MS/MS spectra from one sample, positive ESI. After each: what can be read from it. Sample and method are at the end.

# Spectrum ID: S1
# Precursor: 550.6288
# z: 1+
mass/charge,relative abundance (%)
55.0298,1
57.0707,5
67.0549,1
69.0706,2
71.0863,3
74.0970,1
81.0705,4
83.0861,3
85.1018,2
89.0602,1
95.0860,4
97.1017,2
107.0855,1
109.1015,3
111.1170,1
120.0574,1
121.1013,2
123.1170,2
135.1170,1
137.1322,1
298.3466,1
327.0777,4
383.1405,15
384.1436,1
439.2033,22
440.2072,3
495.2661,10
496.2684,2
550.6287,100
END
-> Low-mass fragments fit 135.1170 C10H15+, 121.1013 C9H13+, 109.1015 C8H13+, 97.1017 C7H13+, 95.0860 C7H11+, 85.1018 C6H13+, 83.0861 C6H11+, 81.0705 C6H9+, 71.0863 C5H11+, 69.0706 C5H9+, 67.0549 C5H7+, 57.0707 C4H9+. It comes off at 483 s.

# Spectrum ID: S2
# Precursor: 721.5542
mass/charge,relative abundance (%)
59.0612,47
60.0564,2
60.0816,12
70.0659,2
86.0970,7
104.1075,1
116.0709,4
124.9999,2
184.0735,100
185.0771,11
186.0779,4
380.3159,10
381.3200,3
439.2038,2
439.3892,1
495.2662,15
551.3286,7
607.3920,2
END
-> Low-mass fragments fit 86.0970 C5H12N+, 60.0816 C3H10N+, 59.0612 C2H7N2+. It comes off at 486 s.

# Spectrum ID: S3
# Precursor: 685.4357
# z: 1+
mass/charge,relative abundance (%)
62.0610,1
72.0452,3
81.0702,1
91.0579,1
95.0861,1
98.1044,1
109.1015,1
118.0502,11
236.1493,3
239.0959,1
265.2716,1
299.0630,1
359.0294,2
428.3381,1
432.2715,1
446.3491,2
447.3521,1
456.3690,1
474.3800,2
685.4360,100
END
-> Ion formula C42H63NaO4P+; adduct and structure open. This ion alone may not settle the call. It comes off at 484 s.

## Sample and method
Sample origin: Mus musculus
Acquired on: Q Exactive Plus
Treatment: untreated control
Dose: 0
Strain: Neuro-2a
Material: cells
Project: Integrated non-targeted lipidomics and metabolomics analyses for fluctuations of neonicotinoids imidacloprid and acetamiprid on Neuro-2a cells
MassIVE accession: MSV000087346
